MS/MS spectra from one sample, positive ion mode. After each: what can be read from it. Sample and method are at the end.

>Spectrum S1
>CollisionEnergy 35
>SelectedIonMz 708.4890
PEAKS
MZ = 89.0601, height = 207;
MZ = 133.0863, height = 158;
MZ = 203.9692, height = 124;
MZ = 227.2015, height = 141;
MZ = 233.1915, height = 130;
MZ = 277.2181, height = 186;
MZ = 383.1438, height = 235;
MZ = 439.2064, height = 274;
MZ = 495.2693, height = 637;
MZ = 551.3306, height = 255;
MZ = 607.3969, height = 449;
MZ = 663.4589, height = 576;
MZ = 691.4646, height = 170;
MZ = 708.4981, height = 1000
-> Small ions: 89.0601 C4H9O2+. Possible markers: 89.0601 (polyethylene glycol unit). tR 0.9 min.

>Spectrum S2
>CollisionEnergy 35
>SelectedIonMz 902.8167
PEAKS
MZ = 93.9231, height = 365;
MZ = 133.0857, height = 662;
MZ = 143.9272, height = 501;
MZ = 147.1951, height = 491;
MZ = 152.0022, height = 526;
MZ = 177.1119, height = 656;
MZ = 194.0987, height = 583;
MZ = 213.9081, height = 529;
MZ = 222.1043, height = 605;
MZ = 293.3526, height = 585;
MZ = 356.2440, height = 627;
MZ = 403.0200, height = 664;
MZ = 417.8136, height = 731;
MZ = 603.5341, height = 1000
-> Ion formula C57H108NO6+; adduct and structure open. Much of the strong signal is not assigned to this ion. tR 0.9 min.

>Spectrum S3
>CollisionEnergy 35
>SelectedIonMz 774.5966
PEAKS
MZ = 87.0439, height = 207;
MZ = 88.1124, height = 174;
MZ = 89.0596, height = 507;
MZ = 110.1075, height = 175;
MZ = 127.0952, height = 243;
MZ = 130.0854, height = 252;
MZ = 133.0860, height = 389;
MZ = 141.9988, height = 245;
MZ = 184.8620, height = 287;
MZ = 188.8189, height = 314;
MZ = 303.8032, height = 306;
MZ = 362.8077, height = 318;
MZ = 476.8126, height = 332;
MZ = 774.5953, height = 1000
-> Ion formula probably C39H84NO13+. A better scan would help confirm this. The spectrum may be mixed. tR 0.9 min.

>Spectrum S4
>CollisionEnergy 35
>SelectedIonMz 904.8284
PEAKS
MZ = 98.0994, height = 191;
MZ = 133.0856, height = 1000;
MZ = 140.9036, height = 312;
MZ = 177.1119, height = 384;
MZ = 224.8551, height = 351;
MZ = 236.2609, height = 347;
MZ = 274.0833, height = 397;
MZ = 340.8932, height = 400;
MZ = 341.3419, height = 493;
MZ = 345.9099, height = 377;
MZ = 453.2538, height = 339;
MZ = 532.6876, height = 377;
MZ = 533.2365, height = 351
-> Ion formula probably C57H110NO6+. A better scan would help confirm this. tR 1.0 min.

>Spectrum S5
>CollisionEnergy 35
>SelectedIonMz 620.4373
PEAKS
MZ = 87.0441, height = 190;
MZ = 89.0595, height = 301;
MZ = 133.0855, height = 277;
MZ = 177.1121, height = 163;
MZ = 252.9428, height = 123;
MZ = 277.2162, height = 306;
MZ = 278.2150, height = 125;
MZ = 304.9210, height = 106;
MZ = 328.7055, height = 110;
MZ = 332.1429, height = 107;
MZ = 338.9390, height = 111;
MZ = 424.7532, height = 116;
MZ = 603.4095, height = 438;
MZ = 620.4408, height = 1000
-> Mass differences fit NH3 to 603.4095. Small ions: 89.0595 C4H9O2+, 87.0441 C4H7O2+. Possible markers: 89.0595 (polyethylene glycol unit). tR 0.9 min.

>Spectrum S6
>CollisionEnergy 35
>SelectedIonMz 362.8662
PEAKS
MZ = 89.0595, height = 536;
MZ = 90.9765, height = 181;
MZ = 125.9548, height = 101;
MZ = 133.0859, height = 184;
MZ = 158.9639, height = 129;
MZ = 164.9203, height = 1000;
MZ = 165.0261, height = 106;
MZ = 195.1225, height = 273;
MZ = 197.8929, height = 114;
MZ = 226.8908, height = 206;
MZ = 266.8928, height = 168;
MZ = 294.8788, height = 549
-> Likely inorganic or metal-containing ion. The spectrum may be mixed. tR 0.9 min.

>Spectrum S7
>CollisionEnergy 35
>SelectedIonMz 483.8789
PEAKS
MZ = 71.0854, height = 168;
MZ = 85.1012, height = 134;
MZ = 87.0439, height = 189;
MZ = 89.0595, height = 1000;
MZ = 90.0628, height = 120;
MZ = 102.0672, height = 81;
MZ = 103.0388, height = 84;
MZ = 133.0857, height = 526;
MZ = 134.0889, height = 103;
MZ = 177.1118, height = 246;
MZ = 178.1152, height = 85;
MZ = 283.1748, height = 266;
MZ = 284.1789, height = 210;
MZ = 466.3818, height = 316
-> Small ions: 103.0388 C4H7O3+, 89.0595 C4H9O2+, 87.0439 C4H7O2+, 85.1012 C6H13+, 71.0854 C5H11+. Possible markers: 89.0595 (polyethylene glycol unit). The spectrum may be mixed. tR 1.0 min.

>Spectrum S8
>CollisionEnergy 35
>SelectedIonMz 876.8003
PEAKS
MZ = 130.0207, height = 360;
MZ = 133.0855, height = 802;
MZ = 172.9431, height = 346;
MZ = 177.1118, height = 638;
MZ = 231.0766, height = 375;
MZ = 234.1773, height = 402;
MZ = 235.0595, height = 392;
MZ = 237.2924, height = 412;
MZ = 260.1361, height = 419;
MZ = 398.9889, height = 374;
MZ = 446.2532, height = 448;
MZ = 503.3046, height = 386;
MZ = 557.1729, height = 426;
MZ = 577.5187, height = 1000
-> Ion formula probably C55H106NO6+. The spectrum may be mixed. tR 1.0 min.

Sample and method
Organism: Homo sapiens
Acquired on: Obitrap ID-X Tribrid
Time: 834 days post-mortem
Method: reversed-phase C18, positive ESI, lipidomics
Decomposition stage: Skeletonised
Material: tibial bone
Clinical group: deceased body donor
Dataset: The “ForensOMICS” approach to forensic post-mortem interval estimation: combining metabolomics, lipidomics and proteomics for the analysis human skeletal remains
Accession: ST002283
